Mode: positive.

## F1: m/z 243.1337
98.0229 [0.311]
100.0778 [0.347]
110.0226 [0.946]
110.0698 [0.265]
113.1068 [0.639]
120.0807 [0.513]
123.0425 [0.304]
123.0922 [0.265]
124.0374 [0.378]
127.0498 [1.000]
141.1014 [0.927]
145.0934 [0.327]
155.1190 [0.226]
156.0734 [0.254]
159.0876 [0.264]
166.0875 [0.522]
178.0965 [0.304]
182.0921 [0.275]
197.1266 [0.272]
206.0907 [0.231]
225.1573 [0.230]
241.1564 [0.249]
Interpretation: Neutral losses: CH2O2 to 197.1266. Ion formula probably C11H19N2O4+. Observed at 0.6 min.

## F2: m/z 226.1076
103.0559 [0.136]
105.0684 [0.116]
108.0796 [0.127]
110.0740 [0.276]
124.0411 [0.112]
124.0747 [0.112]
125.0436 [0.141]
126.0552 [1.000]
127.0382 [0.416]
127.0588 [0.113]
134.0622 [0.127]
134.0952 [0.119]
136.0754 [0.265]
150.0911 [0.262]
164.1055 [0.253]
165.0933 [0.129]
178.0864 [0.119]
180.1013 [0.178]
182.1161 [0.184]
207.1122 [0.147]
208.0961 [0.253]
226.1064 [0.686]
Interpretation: Neutral losses: H2O to 208.0961, CO2 to 182.1161, CH2O2 to 180.1013. Ion formula probably C11H16NO4+. Observed at 0.7 min.

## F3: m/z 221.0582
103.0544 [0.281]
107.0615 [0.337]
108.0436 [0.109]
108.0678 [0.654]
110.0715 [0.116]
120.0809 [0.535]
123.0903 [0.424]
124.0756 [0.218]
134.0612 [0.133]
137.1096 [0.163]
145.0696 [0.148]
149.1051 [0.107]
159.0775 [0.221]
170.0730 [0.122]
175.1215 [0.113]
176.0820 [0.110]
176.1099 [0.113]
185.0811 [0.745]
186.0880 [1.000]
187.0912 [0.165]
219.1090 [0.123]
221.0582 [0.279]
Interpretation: Neutral losses: HCl to 185.0811. Ion formula probably C10H10ClN4+. This scan alone may not settle the call. Observed at 0.7 min.

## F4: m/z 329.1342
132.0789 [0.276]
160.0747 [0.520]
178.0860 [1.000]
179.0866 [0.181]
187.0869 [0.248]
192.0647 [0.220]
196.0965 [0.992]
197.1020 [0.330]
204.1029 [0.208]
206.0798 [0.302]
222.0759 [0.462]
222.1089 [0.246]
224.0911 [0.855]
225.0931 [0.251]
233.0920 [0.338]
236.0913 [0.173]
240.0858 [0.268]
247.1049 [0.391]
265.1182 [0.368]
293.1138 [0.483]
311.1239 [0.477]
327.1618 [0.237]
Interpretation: Neutral losses: H2O to 311.1239, 2 H2O to 293.1138, CH2O2 + H2O to 265.1182. Ion C14H21N2O7+, likely [M+H]+ of C14H20N2O7; structure open. Observed at 0.7 min.

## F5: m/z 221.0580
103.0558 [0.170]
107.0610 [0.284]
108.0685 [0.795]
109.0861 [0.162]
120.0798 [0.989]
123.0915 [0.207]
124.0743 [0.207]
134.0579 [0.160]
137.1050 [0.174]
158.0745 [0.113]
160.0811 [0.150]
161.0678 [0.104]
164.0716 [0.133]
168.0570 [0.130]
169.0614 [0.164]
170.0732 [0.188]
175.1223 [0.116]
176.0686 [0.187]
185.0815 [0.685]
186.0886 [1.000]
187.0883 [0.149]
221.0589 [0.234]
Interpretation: Neutral losses: HCl to 185.0815. Ion formula probably C10H10ClN4+. Observed at 0.7 min.
Candidates for C10H9ClN4 [M+H]+, with the chance of each: 4-N-(6-chloropyridazin-3-yl)benzene-1,4-diamine, Nc1ccc(Nc2ccc(Cl)nn2)cc1, p=11% | Nc1ccc(Nc2nccc(Cl)n2)cc1 (in silico), p=5% | something else, p=84%

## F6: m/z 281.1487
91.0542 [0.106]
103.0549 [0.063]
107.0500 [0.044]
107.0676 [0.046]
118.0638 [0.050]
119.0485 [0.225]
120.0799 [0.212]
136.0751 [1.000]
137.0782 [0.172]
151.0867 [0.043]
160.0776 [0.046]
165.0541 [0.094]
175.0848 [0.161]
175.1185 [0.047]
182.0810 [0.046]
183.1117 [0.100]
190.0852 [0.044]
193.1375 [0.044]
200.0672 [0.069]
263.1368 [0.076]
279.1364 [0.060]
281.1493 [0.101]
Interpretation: Ion C14H21N2O4+, likely [M+H]+ of C14H20N2O4; structure open. Likely class: Carboxylic acids and derivatives. Observed at 0.7 min.
Candidates for C14H20N2O4 [M+H]+, with the chance of each: Tyrosyl-Valine, CC(C)C(NC(=O)C(N)Cc1ccc(O)cc1)C(=O)O, p=6% | CCCC(NC(=O)C(N)Cc1ccc(O)cc1)C(=O)O (in silico), p=4% | CC(N)C(C)C(=O)NC(Cc1ccc(O)cc1)C(=O)O, p=3% | something else, p=87%

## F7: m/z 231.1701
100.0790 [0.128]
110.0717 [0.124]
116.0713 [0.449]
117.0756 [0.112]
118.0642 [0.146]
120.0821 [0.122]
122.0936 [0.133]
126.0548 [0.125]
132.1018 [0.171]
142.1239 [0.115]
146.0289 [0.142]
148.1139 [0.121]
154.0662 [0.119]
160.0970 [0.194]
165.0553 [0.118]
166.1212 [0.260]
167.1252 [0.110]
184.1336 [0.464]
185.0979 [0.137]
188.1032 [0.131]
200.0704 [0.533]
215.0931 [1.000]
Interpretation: Ion formula probably C11H23N2O3+. This scan alone may not settle the call. Observed at 0.7 min.

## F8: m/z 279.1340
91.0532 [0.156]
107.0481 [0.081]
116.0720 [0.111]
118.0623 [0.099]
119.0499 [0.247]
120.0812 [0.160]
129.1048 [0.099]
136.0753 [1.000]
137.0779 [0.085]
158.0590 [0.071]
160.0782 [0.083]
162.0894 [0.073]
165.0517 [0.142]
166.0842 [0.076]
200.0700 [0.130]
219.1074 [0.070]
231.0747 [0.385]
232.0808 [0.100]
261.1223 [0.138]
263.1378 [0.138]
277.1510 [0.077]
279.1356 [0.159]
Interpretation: Neutral losses: H2O to 261.1223. Ion C14H19N2O4+, likely [M+H]+ of C14H18N2O4; structure open. This scan alone may not settle the call. Observed at 0.8 min.

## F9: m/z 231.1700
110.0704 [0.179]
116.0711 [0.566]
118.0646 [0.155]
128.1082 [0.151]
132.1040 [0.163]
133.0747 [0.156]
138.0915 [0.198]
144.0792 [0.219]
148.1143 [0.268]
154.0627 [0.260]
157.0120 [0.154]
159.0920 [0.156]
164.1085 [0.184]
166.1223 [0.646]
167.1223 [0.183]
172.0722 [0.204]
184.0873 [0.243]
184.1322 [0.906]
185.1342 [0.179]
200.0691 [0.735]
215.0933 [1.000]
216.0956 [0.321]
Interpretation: Ion formula probably C11H23N2O3+. This scan alone may not settle the call. Much of the strong signal is not assigned to this ion. Observed at 0.8 min.

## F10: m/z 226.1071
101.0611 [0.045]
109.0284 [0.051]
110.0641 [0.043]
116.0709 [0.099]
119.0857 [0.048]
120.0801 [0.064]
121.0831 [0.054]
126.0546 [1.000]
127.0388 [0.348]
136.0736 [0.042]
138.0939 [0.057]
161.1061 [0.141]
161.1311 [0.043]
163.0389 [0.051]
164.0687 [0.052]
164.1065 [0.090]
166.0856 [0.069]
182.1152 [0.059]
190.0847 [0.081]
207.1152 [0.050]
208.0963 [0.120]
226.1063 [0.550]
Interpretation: Neutral losses: H2O to 208.0963. Ion C11H16NO4+, likely [M+H]+ of C11H15NO4; structure open. Observed at 0.8 min.

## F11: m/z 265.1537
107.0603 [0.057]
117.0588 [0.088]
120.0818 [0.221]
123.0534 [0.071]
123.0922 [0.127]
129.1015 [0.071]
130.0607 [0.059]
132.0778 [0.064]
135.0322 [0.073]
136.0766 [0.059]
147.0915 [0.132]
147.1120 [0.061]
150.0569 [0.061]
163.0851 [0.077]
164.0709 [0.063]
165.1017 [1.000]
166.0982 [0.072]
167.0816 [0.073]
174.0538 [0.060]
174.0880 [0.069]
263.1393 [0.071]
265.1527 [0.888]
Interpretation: Ion formula probably C14H21N2O3+. This scan alone may not settle the call. Observed at 0.8 min.

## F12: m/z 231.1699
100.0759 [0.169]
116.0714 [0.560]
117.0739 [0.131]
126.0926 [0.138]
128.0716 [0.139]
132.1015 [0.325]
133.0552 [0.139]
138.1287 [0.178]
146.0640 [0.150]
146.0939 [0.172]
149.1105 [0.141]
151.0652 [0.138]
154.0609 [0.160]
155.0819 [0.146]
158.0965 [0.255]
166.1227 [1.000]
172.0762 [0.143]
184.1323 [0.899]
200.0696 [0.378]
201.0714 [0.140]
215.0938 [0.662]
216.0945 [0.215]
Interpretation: Ion formula probably C11H23N2O3+. This scan alone may not settle the call. Observed at 0.8 min.

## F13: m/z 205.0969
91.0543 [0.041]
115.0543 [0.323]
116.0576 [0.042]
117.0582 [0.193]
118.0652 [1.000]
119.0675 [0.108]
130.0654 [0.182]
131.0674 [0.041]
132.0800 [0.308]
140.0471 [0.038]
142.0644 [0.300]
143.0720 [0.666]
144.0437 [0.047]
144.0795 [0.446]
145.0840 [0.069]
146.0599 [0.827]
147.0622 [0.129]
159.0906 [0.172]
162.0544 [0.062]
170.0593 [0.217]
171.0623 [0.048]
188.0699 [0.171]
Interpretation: Neutral losses: NH3 to 188.0699, H2O + NH3 to 170.0593, CH2O2 to 159.0906, C2H5NO2 to 130.0654. [M+H]+ of C11H12N2O2, probably Tryptophan, NC(Cc1c[nH]c2ccccc12)C(=O)O. Likely class: Indoles and derivatives. Observed at 0.8 min.
Candidates for C11H12N2O2 [M+H]+, with the chance of each: Tryptophan, NC(Cc1c[nH]c2ccccc12)C(=O)O, p=72% | something else, p=28%

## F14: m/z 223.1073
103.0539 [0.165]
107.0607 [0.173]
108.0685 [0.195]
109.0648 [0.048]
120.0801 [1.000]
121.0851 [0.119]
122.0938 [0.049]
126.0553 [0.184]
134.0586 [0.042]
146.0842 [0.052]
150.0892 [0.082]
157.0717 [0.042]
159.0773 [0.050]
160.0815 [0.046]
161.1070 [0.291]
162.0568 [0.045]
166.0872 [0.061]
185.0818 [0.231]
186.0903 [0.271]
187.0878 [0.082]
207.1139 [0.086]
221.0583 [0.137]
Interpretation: [M+H]+ of C11H14N2O3; a weak lead is Glycyl-phenylalanine, NCC(=O)NC(Cc1ccccc1)C(=O)O or something close to it. Likely class: Carboxylic acids and derivatives. This scan alone may not settle the call. Observed at 1.0 min.
Candidates for C11H14N2O3 [M+H]+, with the chance of each: Glycyl-phenylalanine, NCC(=O)NC(Cc1ccccc1)C(=O)O, p=65% | something else, p=35%

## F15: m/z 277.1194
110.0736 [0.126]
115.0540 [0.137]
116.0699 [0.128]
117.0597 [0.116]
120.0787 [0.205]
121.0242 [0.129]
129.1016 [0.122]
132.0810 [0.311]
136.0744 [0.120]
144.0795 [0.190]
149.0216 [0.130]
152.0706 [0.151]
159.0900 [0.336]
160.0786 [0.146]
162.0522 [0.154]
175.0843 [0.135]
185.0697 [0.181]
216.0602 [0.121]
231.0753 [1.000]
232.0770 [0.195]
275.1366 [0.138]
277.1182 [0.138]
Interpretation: Neutral losses: C2H6O to 231.0753. [M+H]+ of C14H16N2O4; best candidate, uncertain: Oxagrelate, CCOC(=O)c1c(C)cc2c(CO)n[nH]c(=O)c2c1C. Observed at 1.0 min.
Candidates for C14H16N2O4 [M+H]+, with the chance of each: Oxagrelate, CCOC(=O)c1c(C)cc2c(CO)n[nH]c(=O)c2c1C, p=56% | something else, p=44%

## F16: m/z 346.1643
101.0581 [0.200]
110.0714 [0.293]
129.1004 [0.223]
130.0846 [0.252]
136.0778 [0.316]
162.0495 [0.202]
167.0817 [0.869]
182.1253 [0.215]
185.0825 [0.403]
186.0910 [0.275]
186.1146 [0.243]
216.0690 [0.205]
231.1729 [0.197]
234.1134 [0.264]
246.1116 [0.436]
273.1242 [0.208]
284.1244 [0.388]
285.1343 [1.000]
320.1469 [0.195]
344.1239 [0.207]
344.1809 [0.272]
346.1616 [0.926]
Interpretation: Ion formula probably C19H24NO5+. This scan alone may not settle the call. Observed at 1.1 min.

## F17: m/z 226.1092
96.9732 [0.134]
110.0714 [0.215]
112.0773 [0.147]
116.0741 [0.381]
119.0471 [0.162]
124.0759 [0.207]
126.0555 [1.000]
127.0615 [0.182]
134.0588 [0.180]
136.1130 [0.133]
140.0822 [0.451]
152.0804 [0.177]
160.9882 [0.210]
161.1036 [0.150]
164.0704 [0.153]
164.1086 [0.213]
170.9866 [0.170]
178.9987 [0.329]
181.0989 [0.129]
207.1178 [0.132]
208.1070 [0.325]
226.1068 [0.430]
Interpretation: Ion formula probably C11H16NO4+. This scan alone may not settle the call. Observed at 1.2 min.

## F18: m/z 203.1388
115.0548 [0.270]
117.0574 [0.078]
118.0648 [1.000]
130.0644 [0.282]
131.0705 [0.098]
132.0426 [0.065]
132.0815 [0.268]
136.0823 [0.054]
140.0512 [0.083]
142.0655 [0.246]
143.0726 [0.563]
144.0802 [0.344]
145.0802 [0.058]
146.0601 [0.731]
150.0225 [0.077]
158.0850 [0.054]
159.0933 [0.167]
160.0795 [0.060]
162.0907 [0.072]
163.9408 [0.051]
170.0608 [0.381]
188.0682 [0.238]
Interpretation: [M+H]+ of C9H18N2O3; a weak lead is Ala-Leu, CC(C)CC(NC(=O)C(C)N)C(=O)O or something close to it. Likely class: Carboxylic acids and derivatives. Observed at 1.3 min.
Candidates for C9H18N2O3 [M+H]+, with the chance of each: Ala-Leu, CC(C)CC(NC(=O)C(C)N)C(=O)O, p=26% | Ala-Ile, CCC(C)C(NC(=O)C(C)N)C(=O)O, p=10% | H-Beta-Ala-Leu-OH, CC(C)CC(NC(=O)CCN)C(=O)O, p=4% | something else, p=60%

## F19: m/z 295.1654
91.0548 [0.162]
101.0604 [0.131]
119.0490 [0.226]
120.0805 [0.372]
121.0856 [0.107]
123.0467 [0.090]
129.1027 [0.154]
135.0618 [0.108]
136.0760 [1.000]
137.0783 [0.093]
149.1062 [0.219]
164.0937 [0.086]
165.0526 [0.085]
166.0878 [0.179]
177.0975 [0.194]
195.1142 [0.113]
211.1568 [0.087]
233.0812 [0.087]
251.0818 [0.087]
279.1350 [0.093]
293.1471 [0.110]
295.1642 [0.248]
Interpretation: Neutral losses: C6H10O4 to 149.1062. Ion formula probably C15H23N2O4+. Likely class: Carboxylic acids and derivatives. Observed at 1.3 min.

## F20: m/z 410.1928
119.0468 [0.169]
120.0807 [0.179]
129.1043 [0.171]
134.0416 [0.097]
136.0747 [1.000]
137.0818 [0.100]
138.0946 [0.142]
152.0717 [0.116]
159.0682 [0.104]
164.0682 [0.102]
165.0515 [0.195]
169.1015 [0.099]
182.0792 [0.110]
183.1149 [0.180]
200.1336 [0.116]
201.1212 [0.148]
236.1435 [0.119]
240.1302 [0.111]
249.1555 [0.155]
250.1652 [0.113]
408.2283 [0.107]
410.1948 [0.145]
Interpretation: Ion formula probably C19H28N3O7+. Observed at 1.3 min.
Candidates for C19H27N3O7 [M+H]+, with the chance of each: Tyr-Asp-Leu, CC(C)CC(NC(=O)C(CC(=O)O)NC(=O)C(N)Cc1ccc(O)cc1)C(=O)O, p=19% | Tyr-Leu-Asp, CC(C)CC(NC(=O)C(N)Cc1ccc(O)cc1)C(=O)NC(CC(=O)O)C(=O)O, p=7% | Asp-Leu-Tyr, CC(C)CC(NC(=O)C(N)CC(=O)O)C(=O)NC(Cc1ccc(O)cc1)C(=O)O, p=7% | Tyr-Asp-Ile, CCC(C)C(NC(=O)C(CC(=O)O)NC(=O)C(N)Cc1ccc(O)cc1)C(=O)O, p=4% | Leu-Asp-Tyr, CC(C)CC(N)C(=O)NC(CC(=O)O)C(=O)NC(Cc1ccc(O)cc1)C(=O)O, p=3% | something else, p=60%

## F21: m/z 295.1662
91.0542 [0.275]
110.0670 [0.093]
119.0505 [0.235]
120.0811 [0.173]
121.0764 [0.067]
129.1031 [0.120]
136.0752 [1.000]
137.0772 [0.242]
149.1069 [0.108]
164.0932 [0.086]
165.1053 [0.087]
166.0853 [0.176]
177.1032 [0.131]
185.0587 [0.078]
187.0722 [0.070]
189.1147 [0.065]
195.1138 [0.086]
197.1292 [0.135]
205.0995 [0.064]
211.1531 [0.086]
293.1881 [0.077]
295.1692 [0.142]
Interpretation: Neutral losses: C6H10O4 to 149.1069. Ion C15H23N2O4+, likely [M+H]+ of C15H22N2O4; structure open. Likely class: Carboxylic acids and derivatives. Observed at 1.3 min.

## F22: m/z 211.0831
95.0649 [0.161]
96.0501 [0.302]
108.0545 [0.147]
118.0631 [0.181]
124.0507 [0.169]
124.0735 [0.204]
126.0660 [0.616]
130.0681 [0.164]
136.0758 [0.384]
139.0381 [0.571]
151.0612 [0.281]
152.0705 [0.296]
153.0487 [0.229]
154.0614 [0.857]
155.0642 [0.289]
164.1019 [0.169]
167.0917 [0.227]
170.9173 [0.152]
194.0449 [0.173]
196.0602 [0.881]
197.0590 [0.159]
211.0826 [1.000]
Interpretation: Neutral losses: CO2 to 167.0917, C2H4O2 to 151.0612. [M+H]+ of C8H10N4O3; best candidate, uncertain: 1,3,7-trimethyluric acid, Cn1c(=O)c2c(nc(O)n2C)n(C)c1=O. Observed at 1.3 min.

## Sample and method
Species: Homo sapiens
MS platform: maXis
Study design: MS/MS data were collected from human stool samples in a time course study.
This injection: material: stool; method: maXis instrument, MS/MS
Data set: Human Stool Study from Human Stool
MassIVE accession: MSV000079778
